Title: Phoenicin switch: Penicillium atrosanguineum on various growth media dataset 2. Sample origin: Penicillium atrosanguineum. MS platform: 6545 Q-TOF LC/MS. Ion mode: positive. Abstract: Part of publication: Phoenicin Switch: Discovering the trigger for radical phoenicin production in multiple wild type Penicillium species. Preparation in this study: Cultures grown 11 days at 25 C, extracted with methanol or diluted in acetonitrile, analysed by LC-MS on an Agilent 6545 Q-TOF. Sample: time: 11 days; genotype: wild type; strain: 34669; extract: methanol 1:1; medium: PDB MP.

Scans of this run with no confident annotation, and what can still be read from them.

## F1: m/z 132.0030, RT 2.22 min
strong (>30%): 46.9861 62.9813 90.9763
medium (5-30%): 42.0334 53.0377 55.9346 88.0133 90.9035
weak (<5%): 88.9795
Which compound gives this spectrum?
Reads as inorganic or metal-containing ion. Estimated probability 0.80.

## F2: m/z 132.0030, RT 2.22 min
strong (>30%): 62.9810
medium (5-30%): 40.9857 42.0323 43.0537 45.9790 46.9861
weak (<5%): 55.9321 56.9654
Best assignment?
Reads as inorganic or metal-containing ion. Estimated probability 0.80.

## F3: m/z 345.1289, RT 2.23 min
strong (>30%): 327.1198 [C17H20NaO5+ loss of H2O]
medium (5-30%): 191.0338 [C10H7O4+ loss of C7H15NaO2] 227.9096 259.0600 295.9751 309.1062 345.1299 [precursor]
weak (<5%): 299.1162 328.1514
Identity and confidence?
Ion C17H22NaO6+, likely [M+Na]+ of C17H22O6; structure open. Another ion of the same compound would help confirm this. Estimated probability 0.81.

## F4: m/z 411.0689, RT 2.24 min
strong (>30%): 233.0431 [C12H9O5+ loss of C9H6O4] 365.0665 [C20H13O7+ loss of CH2O2] 383.0748 [C20H15O8+ loss of CO] 393.0596 [C21H13O8+ loss of H2O] 411.0705 [precursor]
medium (5-30%): 86.0954 177.0558 [C10H9O3+] 179.0708 186.2220 187.2222 205.0480 [C11H9O4+] 255.0275 301.0324 [C15H9O7+ loss of C6H6O2] 337.0686 [C19H13O6+ loss of C2H2O3] 339.0857 [C19H15O6+ loss of C2O3] 347.0489 355.0796 [C19H15O7+ loss of C2O2] 367.0817 [C20H15O7+ loss of CO2]
weak (<5%): 188.2262 328.9924 345.6536
What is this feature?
Ion C21H15O9+, likely [M+H]+ of C21H14O9; structure open. Estimated probability 0.87.

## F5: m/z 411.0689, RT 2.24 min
strong (>30%): 123.0415 131.0495 [C9H7O+] 177.0546 [C10H9O3+] 186.2219 205.0500 [C11H9O4+] 253.0820 269.0445 [C15H9O5+ loss of C6H6O4] 281.0804 [C17H13O4+ loss of C4H2O5] 309.0753 [C18H13O5+ loss of C3H2O4]
medium (5-30%): 65.0375 [C5H5+] 133.0271 [C8H5O2+] 147.0430 [C9H7O2+] 149.0575 [C9H9O2+] 151.0385 [C8H7O3+] 157.0304 161.0579 [C10H9O2+] 169.0634 [C12H9O+] 179.0856 [C14H11+] 187.2232 197.0931 207.0796 [C15H11O+] 219.0782 [C16H11O+ loss of C5H4O8] 225.0911 235.0729 [C16H11O2+ loss of C5H4O7] 237.0924 239.0663 290.0594 291.0645 [C18H11O4+ loss of C3H4O5]
Annotation?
Ion C21H15O9+, likely [M+H]+ of C21H14O9; structure open. This scan alone may not settle the call. Estimated probability 0.83.

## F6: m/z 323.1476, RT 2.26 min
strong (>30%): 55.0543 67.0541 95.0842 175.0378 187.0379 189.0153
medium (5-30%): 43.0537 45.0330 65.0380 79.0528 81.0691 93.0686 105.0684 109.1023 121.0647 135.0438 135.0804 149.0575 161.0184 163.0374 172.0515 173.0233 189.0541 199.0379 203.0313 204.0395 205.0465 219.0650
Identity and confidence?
Reads as metal adduct ion. Estimated probability 0.61.

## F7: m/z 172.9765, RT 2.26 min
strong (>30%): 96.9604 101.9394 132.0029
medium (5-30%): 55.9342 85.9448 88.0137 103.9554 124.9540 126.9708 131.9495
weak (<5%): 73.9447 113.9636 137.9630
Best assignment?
Reads as inorganic or metal-containing ion. Estimated probability 0.80.

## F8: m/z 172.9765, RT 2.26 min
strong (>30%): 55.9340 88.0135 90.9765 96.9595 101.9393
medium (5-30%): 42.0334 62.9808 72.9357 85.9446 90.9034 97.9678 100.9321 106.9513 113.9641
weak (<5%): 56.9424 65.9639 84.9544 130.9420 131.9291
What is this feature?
Reads as inorganic or metal-containing ion. Estimated probability 0.80.

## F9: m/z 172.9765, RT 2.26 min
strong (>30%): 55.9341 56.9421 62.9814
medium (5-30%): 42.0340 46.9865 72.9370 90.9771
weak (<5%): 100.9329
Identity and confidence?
Reads as inorganic or metal-containing ion. Estimated probability 0.80.

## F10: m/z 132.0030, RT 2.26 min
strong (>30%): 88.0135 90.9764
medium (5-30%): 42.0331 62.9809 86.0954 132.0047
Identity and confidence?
Reads as inorganic or metal-containing ion. This scan alone may not settle the call. Estimated probability 0.78.

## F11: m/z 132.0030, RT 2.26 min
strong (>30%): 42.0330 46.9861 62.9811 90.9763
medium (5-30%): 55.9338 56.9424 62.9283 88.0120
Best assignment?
Reads as inorganic or metal-containing ion. Estimated probability 0.80.

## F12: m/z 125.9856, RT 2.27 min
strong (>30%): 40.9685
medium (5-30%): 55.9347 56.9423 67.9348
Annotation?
Reads as inorganic or metal-containing ion. Estimated probability 0.80.

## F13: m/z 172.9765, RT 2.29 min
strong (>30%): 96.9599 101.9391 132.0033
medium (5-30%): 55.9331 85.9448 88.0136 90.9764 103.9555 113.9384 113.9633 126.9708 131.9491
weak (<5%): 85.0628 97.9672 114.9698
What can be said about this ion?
Reads as inorganic or metal-containing ion. Estimated probability 0.80.

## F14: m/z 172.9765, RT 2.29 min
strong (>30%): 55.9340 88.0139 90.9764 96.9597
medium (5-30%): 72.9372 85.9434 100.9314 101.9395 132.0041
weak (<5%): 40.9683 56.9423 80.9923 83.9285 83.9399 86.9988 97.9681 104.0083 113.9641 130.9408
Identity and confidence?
Reads as inorganic or metal-containing ion. Estimated probability 0.80.

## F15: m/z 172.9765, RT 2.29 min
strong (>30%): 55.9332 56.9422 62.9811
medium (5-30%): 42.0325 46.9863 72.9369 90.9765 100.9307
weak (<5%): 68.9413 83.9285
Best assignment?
Reads as inorganic or metal-containing ion. Estimated probability 0.80.

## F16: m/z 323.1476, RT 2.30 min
strong (>30%): 287.1251 [C17H19O4+ loss of 2 H2O] 305.1375 [C17H21O5+ loss of H2O] 323.1486 [precursor]
medium (5-30%): 163.0380 [C9H7O3+ loss of C8H16O3] 193.0478 [C10H9O4+ loss of C7H14O2] 205.0852 [C12H13O3+ loss of C5H10O3] 259.1306 [C16H19O3+ loss of CH2O2 + H2O] 269.1161 [C17H17O3+ loss of 3 H2O]
weak (<5%): 175.0356 235.0560 279.0806 279.1558 [C16H23O4+ loss of CO2] 282.9574 307.9678
Identity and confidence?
Ion C17H23O6+, likely [M+H]+ of C17H22O6; structure open. Estimated probability 0.85.

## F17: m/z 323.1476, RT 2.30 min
strong (>30%): 287.1264 [C17H19O4+ loss of 2 H2O]
medium (5-30%): 55.0525 [C4H7+] 123.1140 175.0381 [C10H7O3+ loss of C7H16O3] 193.0482 [C10H9O4+ loss of C7H14O2] 217.0501 219.0602 269.1151 [C17H17O3+ loss of 3 H2O]
weak (<5%): 109.0989 113.0950 [C7H13O+] 177.0519 189.0195 189.0529 201.0512 235.0560 323.1497 [precursor]
Best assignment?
Ion C17H23O6+, likely [M+H]+ of C17H22O6; structure open. Estimated probability 0.89.

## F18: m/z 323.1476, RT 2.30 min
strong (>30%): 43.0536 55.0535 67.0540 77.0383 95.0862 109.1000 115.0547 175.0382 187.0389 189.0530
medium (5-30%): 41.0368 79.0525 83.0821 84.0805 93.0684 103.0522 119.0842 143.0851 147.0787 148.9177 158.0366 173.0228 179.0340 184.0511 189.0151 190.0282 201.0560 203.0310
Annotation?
Precursor loses C6H12O6 to 143.0851. Low-mass fragments fit 95.0862 C7H11+, 84.0805 C5H10N+, 55.0535 C4H7+, 43.0536 C3H7+, 41.0368 C3H5+. Possible markers: 84.0805 (lysine or pipecolate immonium). Formula: undetermined. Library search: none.

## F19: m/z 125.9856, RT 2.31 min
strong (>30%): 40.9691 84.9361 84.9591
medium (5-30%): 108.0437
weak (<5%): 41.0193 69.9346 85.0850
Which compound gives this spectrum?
Reads as inorganic or metal-containing ion. Estimated probability 0.80.
